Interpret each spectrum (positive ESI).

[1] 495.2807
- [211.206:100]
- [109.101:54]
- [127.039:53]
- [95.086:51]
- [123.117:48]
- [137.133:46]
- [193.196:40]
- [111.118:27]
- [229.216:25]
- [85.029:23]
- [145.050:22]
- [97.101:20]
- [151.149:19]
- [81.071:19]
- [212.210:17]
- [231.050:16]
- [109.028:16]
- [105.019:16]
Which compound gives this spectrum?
Low-mass fragments fit 145.050 C6H9O4+, 137.133 C10H17+, 127.039 C6H7O3+, 123.117 C9H15+, 109.101 C8H13+, 109.028 C6H5O2+, 105.019 C3H5O4+, 97.101 C7H13+, 95.086 C7H11+, 85.029 C4H5O2+. RT = 270 s

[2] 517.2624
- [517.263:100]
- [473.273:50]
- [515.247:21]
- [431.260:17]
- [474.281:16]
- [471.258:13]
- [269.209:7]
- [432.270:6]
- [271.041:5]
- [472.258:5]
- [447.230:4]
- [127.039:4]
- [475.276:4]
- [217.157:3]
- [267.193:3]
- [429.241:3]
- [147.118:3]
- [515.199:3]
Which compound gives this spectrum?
Losses from the precursor: CO2 to 473.273, C3H2O3 to 431.260. Low-mass fragments fit 127.039 C6H7O3+. RT = 271 s

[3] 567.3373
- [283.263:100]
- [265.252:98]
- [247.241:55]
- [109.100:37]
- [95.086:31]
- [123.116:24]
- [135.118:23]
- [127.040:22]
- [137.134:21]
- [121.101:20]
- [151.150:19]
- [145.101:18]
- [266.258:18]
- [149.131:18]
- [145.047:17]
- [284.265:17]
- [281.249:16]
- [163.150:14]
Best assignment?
Low-mass fragments fit 121.101 C9H13+. RT = 276 s

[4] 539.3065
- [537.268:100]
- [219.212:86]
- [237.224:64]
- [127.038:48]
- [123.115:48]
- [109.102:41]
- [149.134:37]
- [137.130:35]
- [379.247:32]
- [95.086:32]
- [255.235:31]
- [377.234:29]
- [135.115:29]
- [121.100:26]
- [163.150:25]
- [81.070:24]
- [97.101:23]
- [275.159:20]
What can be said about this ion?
Low-mass fragments fit 97.101 C7H13+, 81.070 C6H9+. RT = 285 s

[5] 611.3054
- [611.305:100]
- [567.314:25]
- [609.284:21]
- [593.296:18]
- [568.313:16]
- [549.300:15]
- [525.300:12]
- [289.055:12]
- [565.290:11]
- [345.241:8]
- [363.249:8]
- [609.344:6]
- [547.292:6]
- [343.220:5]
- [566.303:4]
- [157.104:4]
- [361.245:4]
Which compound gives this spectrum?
The ion is C29H48NaO12+. RT = 287 s

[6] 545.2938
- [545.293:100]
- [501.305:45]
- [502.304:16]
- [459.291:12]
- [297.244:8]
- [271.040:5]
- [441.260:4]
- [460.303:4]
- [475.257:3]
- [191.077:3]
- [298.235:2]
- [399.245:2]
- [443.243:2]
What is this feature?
Tentative composition C25H46NaO11+. This ion alone may not settle the call. RT = 299 s.
Peaks:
- m/z 501.305 C24H46NaO9+
- m/z 545.293 precursor

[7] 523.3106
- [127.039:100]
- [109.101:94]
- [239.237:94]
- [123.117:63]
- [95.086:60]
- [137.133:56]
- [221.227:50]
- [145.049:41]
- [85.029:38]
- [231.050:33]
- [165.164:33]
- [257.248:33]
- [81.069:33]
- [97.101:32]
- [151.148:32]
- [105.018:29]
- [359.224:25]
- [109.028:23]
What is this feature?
C25H47O11+; most likely C25H46O11 as [M+H]+. No structure assigned. RT = 300 s.
Peaks:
- m/z 81.069 C6H9+
- m/z 85.029 C4H5O2+
- m/z 95.086 C7H11+
- m/z 97.101 C7H13+
- m/z 105.018 C3H5O4+
- m/z 109.101 C8H13+
- m/z 123.117 C9H15+
- m/z 127.039 C6H7O3+
- m/z 137.133 C10H17+
- m/z 145.049 C6H9O4+
- m/z 151.148 C11H19+
- m/z 165.164 C12H21+
- m/z 221.227 C16H29+
- m/z 231.050 C9H11O7+
- m/z 239.237 C16H31O+
- m/z 257.248 C16H33O2+

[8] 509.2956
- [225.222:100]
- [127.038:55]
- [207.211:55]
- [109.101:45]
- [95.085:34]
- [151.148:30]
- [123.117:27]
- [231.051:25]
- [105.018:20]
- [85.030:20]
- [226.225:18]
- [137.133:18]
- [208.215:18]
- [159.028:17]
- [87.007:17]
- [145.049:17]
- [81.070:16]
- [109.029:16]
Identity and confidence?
Low-mass fragments fit 137.133 C10H17+, 123.117 C9H15+, 109.101 C8H13+, 109.029 C6H5O2+, 105.018 C3H5O4+, 95.085 C7H11+, 81.070 C6H9+. RT = 309 s

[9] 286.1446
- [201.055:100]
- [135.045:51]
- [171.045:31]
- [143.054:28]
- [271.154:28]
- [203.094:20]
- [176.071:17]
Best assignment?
Likely Piperine, O=C(C=CC=Cc1ccc2c(c1)OCO2)N1CCCCC1 (C17H19NO3, [M+H]+). Class: Benzodioxoles. RT = 324 s.
Possible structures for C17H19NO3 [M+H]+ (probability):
- Piperine, O=C(C=CC=Cc1ccc2c(c1)OCO2)N1CCCCC1, p=0.88
- not listed, p=0.12
Peaks:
- m/z 135.045 C8H7O2+
- m/z 171.045 C11H7O2+
- m/z 176.071 C10H10NO2+
- m/z 201.055 C12H9O3+ (piece *C(=O)C=CC=Cc1ccc2c(c1)OCO2)
- m/z 203.094 C12H13NO2+•

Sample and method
Source given for the study: food metagenome
Instrument: maXis
Extract: ethanol-water
Material: food
Method: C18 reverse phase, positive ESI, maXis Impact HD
Data set: GFOP - Food - Plate1-26;28
Accession: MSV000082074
